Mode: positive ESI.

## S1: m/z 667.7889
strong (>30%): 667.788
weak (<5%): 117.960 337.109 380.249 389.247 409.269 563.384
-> Likely inorganic or metal-containing ion. A better scan would help confirm this. Retention 665 s.

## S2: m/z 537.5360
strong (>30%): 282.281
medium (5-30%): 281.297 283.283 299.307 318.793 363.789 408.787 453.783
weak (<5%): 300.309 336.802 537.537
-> Tentatively N-[2-(hexadecanoylamino)ethyl]hexadecanamide, CCCCCCCCCCCCCCCC(=O)NCCNC(=O)CCCCCCCCCCCCCCC or a related isomer (C34H68N2O2, [M+H]+). Likely class: Fatty Acyls. Retention 670 s.
Candidates for C34H68N2O2 [M+H]+, with the chance of each: N-[2-(hexadecanoylamino)ethyl]hexadecanamide, CCCCCCCCCCCCCCCC(=O)NCCNC(=O)CCCCCCCCCCCCCCC, p=65% | not listed, p=35%
Fragment ions: 281.297 C18H37N2+ | 282.281 C18H36NO+ | 299.307 C18H39N2O+ | 537.537 precursor

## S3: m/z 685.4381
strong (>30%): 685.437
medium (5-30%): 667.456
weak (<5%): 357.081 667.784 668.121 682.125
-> Best ion formula, uncertain: C42H63NaO4P+. This ion alone may not settle the call. Retention 671 s.

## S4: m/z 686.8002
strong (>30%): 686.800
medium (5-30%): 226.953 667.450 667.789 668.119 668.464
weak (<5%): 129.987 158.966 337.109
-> Likely inorganic or metal-containing ion. A better scan would help confirm this. Retention 678 s.

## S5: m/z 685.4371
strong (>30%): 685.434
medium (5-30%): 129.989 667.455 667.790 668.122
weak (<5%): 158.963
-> Best ion formula, uncertain: C42H63NaO4P+. This ion alone may not settle the call. Retention 678 s.

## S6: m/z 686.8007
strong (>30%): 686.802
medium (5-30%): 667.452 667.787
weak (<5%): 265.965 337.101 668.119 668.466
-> Likely inorganic or metal-containing ion. A better scan would help confirm this. Retention 680 s.

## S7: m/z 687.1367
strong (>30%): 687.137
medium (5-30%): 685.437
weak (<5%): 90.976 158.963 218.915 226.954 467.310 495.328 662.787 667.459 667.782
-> Likely inorganic or metal-containing ion. A better scan would help confirm this. Retention 684 s.

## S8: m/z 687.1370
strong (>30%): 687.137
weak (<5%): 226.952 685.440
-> Likely inorganic or metal-containing ion. A better scan would help confirm this. Retention 691 s.

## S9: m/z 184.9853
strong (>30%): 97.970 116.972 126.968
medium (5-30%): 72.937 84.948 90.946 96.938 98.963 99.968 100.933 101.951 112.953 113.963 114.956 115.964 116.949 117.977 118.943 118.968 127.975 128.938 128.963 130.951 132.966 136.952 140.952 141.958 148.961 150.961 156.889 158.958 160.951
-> Likely inorganic or metal-containing ion. Retention 737 s.

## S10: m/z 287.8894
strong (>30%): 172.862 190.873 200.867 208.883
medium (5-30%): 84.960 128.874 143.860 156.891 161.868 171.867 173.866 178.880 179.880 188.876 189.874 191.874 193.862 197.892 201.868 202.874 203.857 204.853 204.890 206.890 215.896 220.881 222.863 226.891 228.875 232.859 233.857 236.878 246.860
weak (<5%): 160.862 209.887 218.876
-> Likely inorganic or metal-containing ion. Retention 744 s.

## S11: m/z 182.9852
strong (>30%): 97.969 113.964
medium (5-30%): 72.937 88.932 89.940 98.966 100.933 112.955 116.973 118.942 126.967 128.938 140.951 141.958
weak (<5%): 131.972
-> Likely inorganic or metal-containing ion. Retention 747 s.

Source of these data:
Sample origin: Homo sapiens
Acquired on: maXis
Material: rectal swab
Method: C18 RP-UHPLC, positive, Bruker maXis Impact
Treatment: before probiotic supplement
Clinical group: pregnant
Dataset: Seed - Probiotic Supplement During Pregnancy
